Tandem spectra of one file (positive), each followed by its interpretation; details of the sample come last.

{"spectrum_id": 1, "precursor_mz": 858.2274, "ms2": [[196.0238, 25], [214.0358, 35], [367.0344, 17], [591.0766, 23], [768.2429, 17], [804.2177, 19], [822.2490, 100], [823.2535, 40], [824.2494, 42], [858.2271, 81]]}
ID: Precursor loses HCl to 822.2490. No formula scored well. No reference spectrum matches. Eluted at 2.4 min.

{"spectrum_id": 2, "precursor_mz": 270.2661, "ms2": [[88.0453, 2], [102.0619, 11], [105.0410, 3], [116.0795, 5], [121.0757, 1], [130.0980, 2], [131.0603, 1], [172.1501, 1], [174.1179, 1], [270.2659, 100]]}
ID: No formula scored well. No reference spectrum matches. Eluted at 4.6 min.

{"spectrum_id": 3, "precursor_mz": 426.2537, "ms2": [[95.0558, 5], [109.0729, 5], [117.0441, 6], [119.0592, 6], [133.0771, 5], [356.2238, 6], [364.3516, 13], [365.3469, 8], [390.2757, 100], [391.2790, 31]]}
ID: Precursor loses HCl to 390.2757. Low-mass fragments fit 117.0441 C7H5N2+. No formula scored well. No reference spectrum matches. Eluted at 6.0 min.

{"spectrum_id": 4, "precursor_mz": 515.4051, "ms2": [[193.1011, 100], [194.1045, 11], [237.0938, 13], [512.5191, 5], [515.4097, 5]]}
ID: Candidate ion formulas, none certain: C28H55N2O6+ (59% of fragment height). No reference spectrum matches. Eluted at 6.8 min.

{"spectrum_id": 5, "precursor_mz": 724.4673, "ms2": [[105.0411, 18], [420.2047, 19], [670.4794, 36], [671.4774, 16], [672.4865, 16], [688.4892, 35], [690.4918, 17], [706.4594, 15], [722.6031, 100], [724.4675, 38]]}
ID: Precursor loses HCl to 688.4892. No formula scored well. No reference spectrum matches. Eluted at 8.5 min.

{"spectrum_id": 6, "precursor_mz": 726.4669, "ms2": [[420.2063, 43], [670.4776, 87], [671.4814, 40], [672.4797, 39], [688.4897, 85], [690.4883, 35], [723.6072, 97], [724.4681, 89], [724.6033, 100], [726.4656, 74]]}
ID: Precursor loses HCl to 690.4883. No formula scored well. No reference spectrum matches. Eluted at 8.5 min.

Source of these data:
Organism or sample type: Moorena bouillonii
MS platform: impact HD
Material: cyanobacterial biomass
Latitude and longitude as deposited: 13.44 N, 144.63 E
Setting: Guam
Shrimp association: shrimp
Extract: dichloromethane-methanol (2:1)
Study: Moorena bouillonii extracts
Accession: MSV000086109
